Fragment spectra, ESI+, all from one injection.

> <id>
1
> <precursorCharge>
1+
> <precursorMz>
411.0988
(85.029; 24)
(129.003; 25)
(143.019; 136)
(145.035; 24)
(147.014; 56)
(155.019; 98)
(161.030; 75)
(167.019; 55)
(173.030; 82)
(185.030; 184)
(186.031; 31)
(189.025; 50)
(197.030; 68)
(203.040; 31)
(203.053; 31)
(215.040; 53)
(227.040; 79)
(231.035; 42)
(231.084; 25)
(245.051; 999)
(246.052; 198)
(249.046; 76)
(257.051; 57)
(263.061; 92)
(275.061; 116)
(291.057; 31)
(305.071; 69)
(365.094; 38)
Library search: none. Candidate ion formulas, none certain: C12H19N4O12+, score 0.21. Retention time: 0.3 min.

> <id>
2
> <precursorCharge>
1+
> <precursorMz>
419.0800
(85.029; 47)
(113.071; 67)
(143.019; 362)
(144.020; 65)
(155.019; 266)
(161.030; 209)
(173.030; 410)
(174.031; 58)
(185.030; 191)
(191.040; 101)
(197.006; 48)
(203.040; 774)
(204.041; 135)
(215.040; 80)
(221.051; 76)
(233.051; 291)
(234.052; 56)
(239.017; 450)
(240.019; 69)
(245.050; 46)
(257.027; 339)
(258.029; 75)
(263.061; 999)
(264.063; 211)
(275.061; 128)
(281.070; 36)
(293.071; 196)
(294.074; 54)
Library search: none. No formula scored well. Losses from the precursor: C6H10O5 to 257.027, C6H12O6 to 239.017. Low-mass fragments fit 113.071 C5H9N2O+. Retention time: 0.3 min.

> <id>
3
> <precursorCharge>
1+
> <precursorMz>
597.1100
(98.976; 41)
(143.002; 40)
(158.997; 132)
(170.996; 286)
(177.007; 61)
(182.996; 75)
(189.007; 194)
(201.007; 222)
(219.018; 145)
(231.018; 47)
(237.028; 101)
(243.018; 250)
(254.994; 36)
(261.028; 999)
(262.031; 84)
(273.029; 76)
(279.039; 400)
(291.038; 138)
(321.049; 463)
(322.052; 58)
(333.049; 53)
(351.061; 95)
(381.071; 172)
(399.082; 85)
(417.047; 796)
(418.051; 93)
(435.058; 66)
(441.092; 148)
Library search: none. No formula scored well. Losses from the precursor: C6H12O6 to 417.047. Retention time: 0.3 min.

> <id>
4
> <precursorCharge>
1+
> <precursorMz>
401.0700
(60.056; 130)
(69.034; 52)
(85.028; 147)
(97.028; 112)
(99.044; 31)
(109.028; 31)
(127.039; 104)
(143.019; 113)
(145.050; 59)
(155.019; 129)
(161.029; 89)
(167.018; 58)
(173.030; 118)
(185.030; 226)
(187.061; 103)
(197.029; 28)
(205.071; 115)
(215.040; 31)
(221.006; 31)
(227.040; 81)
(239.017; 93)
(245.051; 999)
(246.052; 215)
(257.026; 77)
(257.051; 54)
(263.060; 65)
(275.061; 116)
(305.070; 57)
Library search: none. Candidate ion formulas, none certain: C10H18N4O11P+, score 0.10. Low-mass fragments fit 85.028 C4H5O2+. Retention time: 0.3 min.

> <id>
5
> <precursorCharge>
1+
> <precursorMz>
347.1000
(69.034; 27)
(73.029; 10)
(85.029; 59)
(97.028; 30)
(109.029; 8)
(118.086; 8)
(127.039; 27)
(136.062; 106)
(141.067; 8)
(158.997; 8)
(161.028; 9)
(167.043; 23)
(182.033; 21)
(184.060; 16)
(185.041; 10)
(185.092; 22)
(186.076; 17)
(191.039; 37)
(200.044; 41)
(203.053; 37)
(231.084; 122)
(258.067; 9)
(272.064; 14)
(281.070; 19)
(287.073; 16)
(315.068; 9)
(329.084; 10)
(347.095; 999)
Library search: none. No formula scored well. Low-mass fragments fit 118.086 C5H12NO2+, 109.029 C6H5O2+, 85.029 C4H5O2+, 73.029 C3H5O2+. Retention time: 0.3 min.

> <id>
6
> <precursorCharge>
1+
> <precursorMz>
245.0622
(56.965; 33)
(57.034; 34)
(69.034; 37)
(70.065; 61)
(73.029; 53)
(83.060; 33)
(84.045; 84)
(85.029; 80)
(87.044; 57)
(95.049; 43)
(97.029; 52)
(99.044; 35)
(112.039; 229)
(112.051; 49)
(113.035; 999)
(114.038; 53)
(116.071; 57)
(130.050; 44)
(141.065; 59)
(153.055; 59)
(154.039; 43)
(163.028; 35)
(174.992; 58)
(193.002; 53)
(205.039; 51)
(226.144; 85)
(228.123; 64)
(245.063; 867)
Ion formula probably C8H14NaO7+. This scan alone may not settle the call. Retention time: 0.3 min.

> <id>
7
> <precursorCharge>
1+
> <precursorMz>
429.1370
(85.028; 12) = C4H5O2+
(97.029; 20) = C5H5O2+
(115.039; 20) = C5H7O3+
(136.062; 17)
(175.060; 7) = C7H11O5+
(185.043; 23) = C6H10NaO5+
(205.048; 120) = C9H10NaO4+
(206.051; 11)
(266.076; 27) = C11H15NaO6+•
(267.084; 161) = C11H16NaO6+
(268.087; 21)
(429.137; 999) = C17H26NaO11+ precursor
Tentatively COc1cc(C(O)C(O)CO)cc(OC)c1OC1OC(CO)C(O)C(O)C1O or a related isomer (C17H26O11, [M+Na]+). Likely class: Organooxygen compounds. (p = 0.69). Retention time: 0.3 min.
Candidates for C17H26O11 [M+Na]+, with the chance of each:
  COc1cc(C(O)C(O)CO)cc(OC)c1OC1OC(CO)C(O)C(O)C1O, p=69%
  other, p=31%

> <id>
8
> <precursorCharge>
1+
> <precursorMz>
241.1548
(58.066; 24) = C3H8N+
(70.065; 8)
(73.029; 8)
(81.034; 7)
(84.081; 18) = C5H10N+
(85.028; 19) = C4H5O2+
(87.044; 24) = C4H7O2+
(97.029; 15) = C5H5O2+
(99.044; 13) = C5H7O2+
(109.028; 13) = C6H5O2+
(112.039; 14) = C5H6NO2+
(126.055; 11) = C6H8NO2+
(127.039; 17) = C6H7O3+
(128.107; 19) = C7H14NO+
(148.076; 9) = C9H10NO+
(150.055; 7)
(152.071; 15) = C8H10NO2+
(164.071; 65) = C9H10NO2+
(165.074; 7)
(178.086; 8)
(187.060; 8)
(194.081; 10)
(196.097; 201) = C10H14NO3+
(205.071; 9)
(206.082; 7)
(223.108; 8)
(224.092; 16)
(241.155; 999) = C12H21N2O3+ precursor
Ion formula probably C12H21N2O3+. (p = 0.78). Retention time: 0.3 min.

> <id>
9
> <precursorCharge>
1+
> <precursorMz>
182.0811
(87.044; 757) = C4H7O2+
(93.070; 56) = C7H9+
(95.049; 426) = C6H7O+
(95.086; 62) = C7H11+
(96.044; 683) = C5H6NO+
(99.044; 61) = C5H7O2+
(109.065; 57) = C7H9O+
(113.964; 248)
(119.049; 127) = C8H7O+
(122.060; 100) = C7H8NO+
(123.044; 558) = C7H7O2+
(123.081; 92)
(125.060; 109) = C7H9O2+
(131.974; 91)
(133.028; 142) = C8H5O2+
(136.076; 738) = C8H10NO+
(137.060; 92) = C8H9O2+
(137.080; 62)
(137.096; 59)
(147.044; 100) = C9H7O2+
(151.039; 82) = C8H7O3+
(154.035; 58)
(159.013; 247)
(163.087; 77)
(164.071; 337) = C9H10NO2+
(165.055; 299) = C9H9O3+
(165.091; 71)
(182.081; 999) = C9H12NO3+ precursor
Tentatively Tyrosine, NC(Cc1ccc(O)cc1)C(=O)O (C9H11NO3, [M+H]+). (p = 0.65). Retention time: 0.4 min.
Candidates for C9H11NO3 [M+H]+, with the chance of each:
  Tyrosine, NC(Cc1ccc(O)cc1)C(=O)O, p=65%
  other, p=35%

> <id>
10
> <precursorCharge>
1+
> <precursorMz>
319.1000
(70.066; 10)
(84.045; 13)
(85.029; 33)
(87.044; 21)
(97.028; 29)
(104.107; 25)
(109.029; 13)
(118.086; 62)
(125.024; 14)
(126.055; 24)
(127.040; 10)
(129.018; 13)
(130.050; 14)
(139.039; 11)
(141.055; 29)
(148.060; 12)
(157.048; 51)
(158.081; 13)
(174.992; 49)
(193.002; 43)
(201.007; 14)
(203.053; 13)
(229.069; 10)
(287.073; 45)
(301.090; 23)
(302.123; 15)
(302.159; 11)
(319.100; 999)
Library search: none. No formula scored well. Losses from the precursor: H2O to 301.090, CH4O to 287.073, C6H10O5 to 157.048. Low-mass fragments fit 130.050 C5H8NO3+, 127.040 C6H7O3+, 118.086 C5H12NO2+, 104.107 C5H14NO+, 87.044 C4H7O2+, 85.029 C4H5O2+, 84.045 C4H6NO+, 70.066 C4H8N+. Retention time: 0.4 min.

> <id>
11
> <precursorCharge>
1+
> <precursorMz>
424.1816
(85.029; 61) = C4H5O2+
(97.029; 13)
(121.065; 60) = C8H9O+
(123.044; 77) = C7H7O2+
(127.039; 23)
(131.049; 14)
(137.060; 57) = C8H9O2+
(145.049; 34)
(149.060; 135) = C9H9O2+
(155.070; 52) = C8H11O3+
(159.044; 57) = C10H7O2+
(163.039; 37)
(165.055; 28)
(167.070; 993) = C9H11O3+
(168.074; 107)
(177.055; 740) = C10H9O3+
(178.058; 82)
(191.070; 29)
(193.050; 25)
(195.065; 23)
(197.081; 38)
(203.034; 21)
(209.081; 598) = C11H13O4+
(210.085; 69)
(227.092; 999) = C11H15O5+
(228.095; 124)
(255.049; 57)
(291.074; 32)
Tentatively COc1cc(C(O)C(CO)OC2OC(CO)C(O)C(O)C2O)cc(OC)c1O or a related isomer (C17H26O11, [M+NH4]+). (p = 0.51). Retention time: 0.4 min.
Candidates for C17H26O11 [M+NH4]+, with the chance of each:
  COc1cc(C(O)C(O)CO)cc(OC)c1OC1OC(CO)C(O)C(O)C1O, p=15%
  COc1cc(C(O)C(CO)OC2OC(CO)C(O)C(O)C2O)cc(OC)c1O, p=13%
  COc1cc(C(OC2OC(CO)C(O)C(O)C2O)C(O)CO)cc(OC)c1O, p=12%
  COc1cc(C(O)C(O)COC2OC(CO)C(O)C(O)C2O)cc(OC)c1O, p=3%
  other, p=57%

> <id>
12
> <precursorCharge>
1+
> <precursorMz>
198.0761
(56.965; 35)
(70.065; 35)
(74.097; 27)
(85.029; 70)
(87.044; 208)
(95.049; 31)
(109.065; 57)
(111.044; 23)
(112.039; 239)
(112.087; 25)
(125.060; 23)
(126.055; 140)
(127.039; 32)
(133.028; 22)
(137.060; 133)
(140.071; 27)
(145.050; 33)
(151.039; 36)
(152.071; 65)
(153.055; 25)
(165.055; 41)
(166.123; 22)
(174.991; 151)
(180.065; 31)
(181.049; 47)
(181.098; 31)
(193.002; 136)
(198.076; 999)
Reads as calcium adduct ion (CaC3H16N3O4+). (p = 0.56). Retention time: 0.4 min.

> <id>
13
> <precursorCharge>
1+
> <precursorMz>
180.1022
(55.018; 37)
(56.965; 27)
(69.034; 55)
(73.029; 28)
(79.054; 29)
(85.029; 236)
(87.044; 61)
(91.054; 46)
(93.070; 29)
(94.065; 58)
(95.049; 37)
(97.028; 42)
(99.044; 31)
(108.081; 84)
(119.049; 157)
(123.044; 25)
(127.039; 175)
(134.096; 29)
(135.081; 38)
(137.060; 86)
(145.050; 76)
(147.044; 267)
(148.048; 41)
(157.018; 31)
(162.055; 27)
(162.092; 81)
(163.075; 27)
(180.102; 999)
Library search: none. No formula scored well. Losses from the precursor: NH3 to 163.075, H2O to 162.092, CH2O2 to 134.096. Low-mass fragments fit 134.096 C9H12N+, 108.081 C7H10N+, 94.065 C6H8N+, 93.070 C7H9+, 91.054 C7H7+, 87.044 C4H7O2+, 85.029 C4H5O2+, 79.054 C6H7+, 73.029 C3H5O2+, 55.018 C3H3O+. Retention time: 0.4 min.

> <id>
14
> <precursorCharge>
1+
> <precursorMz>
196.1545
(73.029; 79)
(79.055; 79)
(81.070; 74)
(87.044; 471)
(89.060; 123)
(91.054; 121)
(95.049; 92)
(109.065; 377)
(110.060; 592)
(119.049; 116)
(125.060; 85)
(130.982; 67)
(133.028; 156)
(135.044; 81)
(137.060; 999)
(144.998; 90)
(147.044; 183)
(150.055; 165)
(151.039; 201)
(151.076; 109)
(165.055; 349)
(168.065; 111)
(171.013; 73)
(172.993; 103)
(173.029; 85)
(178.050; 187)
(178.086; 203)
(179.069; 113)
The ion is C8H22NO4+. This scan alone may not settle the call. Much of the strong signal is not assigned to this ion. Retention time: 0.4 min.

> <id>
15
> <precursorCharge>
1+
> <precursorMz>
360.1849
(61.029; 23)
(69.034; 154) = C4H5O+
(71.049; 22)
(85.029; 999) = C4H5O2+
(86.032; 27)
(97.028; 268) = C5H5O2+
(99.044; 72) = C5H7O2+
(105.034; 306) = C7H5O+
(109.029; 31)
(118.086; 60)
(123.044; 104) = C7H7O2+
(127.039; 719) = C6H7O3+
(128.042; 35)
(129.018; 122) = C5H5O4+
(137.060; 74) = C8H9O2+
(145.050; 606) = C6H9O4+
(147.044; 65) = C9H7O2+
(149.059; 82) = C9H9O2+
(163.039; 61) = C9H7O3+
(163.060; 83) = C6H11O5+
(163.075; 642) = C10H11O2+
(164.079; 65)
(180.087; 28)
(185.081; 78) = C9H13O4+
(191.034; 116) = C10H7O4+
(209.044; 79)
(217.039; 29)
(260.056; 25)
C13H30NO10+; most likely C13H26O10 as [M+NH4]+. No structure assigned. This scan alone may not settle the call. (p = 0.73). Retention time: 0.4 min.

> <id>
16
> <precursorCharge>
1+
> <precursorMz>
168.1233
(56.965; 84)
(79.055; 37)
(81.034; 34)
(81.070; 44)
(84.960; 165)
(85.029; 33)
(89.060; 999) = C4H9O2+
(90.063; 50)
(95.049; 47)
(95.086; 41)
(102.970; 36)
(107.070; 59) = C4H11O3+
(109.029; 120)
(109.065; 67)
(111.044; 85)
(123.044; 54)
(123.080; 55)
(125.060; 41)
(126.031; 35)
(130.982; 90)
(133.086; 103) = C6H13O3+
(136.039; 65)
(141.055; 239)
(144.998; 209)
(149.107; 34)
(150.091; 72)
(151.075; 36)
(151.097; 389) = C6H15O4+
Tentatively Triethylene glycol, OCCOCCOCCO (C6H14O4, [M+NH4]+). (p = 0.68). Retention time: 0.4 min.
Candidates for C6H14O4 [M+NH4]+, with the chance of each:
  Triethylene glycol, OCCOCCOCCO, p=68%
  other, p=32%

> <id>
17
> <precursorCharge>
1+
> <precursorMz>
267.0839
(59.050; 81) = C3H7O+
(71.049; 82) = C4H7O+
(83.049; 84) = C5H7O+
(85.029; 108) = C4H5O2+
(87.044; 148) = C4H7O2+
(97.028; 98) = C5H5O2+
(99.044; 121) = C5H7O2+
(103.039; 49) = C4H7O3+
(122.060; 46)
(122.071; 153)
(123.075; 85)
(125.096; 86)
(136.062; 604)
(147.044; 147) = C9H7O2+
(151.075; 49) = C9H11O2+
(153.055; 100) = C8H9O3+
(161.059; 90) = C10H9O2+
(165.054; 84) = C9H9O3+
(165.091; 80) = C10H13O2+
(173.012; 88)
(177.055; 482) = C10H9O3+
(193.086; 135) = C11H13O3+
(205.048; 130) = C9H10NaO4+
(207.066; 96) = C11H11O4+
(208.097; 93)
(221.081; 94)
(235.058; 115) = C10H12NaO5+
(267.084; 999) = C11H16NaO6+ precursor
Ion formula probably C11H16NaO6+. This scan alone may not settle the call. (p = 0.74). Retention time: 0.4 min.

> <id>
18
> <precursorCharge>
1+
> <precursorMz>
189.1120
(69.034; 80) = C4H5O+
(83.049; 96) = C5H7O+
(84.045; 50)
(84.960; 117)
(85.028; 80) = C4H5O2+
(86.060; 53)
(87.044; 111) = C4H7O2+
(93.070; 153) = C7H9+
(95.049; 999) = C6H7O+
(96.053; 69)
(99.044; 60) = C5H7O2+
(107.086; 57) = C8H11+
(109.065; 389) = C7H9O+
(111.081; 147) = C7H11O+
(113.060; 184) = C6H9O2+
(125.060; 126) = C7H9O2+
(131.070; 57) = C6H11O3+
(135.080; 95)
(142.123; 171)
(144.102; 65)
(153.055; 60)
(153.091; 463) = C9H13O2+
(154.095; 51)
(159.033; 88)
(162.055; 101)
(171.063; 199)
(171.102; 81) = C9H15O3+
(177.043; 55)
C9H17O4+; most likely C9H16O4 as [M+H]+. No structure assigned. (p = 0.81). Retention time: 0.4 min.

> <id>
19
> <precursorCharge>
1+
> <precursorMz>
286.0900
(56.965; 117)
(71.049; 41) = C4H7O+
(81.034; 49) = C5H5O+
(85.028; 64) = C4H5O2+
(97.029; 52) = C5H5O2+
(99.044; 221) = C5H7O2+
(106.029; 180) = C6H4NO+
(109.029; 45) = C6H5O2+
(112.039; 92) = C5H6NO2+
(124.039; 999) = C6H6NO2+
(125.043; 60)
(125.096; 46)
(125.107; 77)
(127.039; 48) = C6H7O3+
(143.987; 173)
(155.002; 45)
(161.998; 80)
(170.997; 147)
(173.012; 426)
(189.007; 687)
(191.023; 367) = C9H5NO4+•
(199.042; 49)
(207.018; 317) = C9H5NO5+•
(225.021; 41)
(250.071; 89) = C12H12NO5+
(268.082; 46) = C12H14NO6+
(269.034; 39)
(286.092; 567) = C12H16NO7+ precursor
Ion formula probably C12H16NO7+. This scan alone may not settle the call. (p = 0.83). Retention time: 0.4 min.
Candidates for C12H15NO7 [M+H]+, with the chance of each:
  Buchananine, O=C(OCC1OC(O)C(O)C(O)C1O)c1cccnc1, p=18%
  O=CC(O)C(O)C(O)C(O)COC(=O)c1ccncc1, p=4%
  O=CC(O)C(O)C(O)C(O)COC(=O)c1cccnc1, p=4%
  other, p=74%

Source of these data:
Species: Homo sapiens
Instrument: Q Exactive
Extract: ethanol-water (9:1)
Time: day 1
Material: oral cavity swab
Method: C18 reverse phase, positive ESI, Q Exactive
Tags: SEED, untargeted metabolomics, fecal
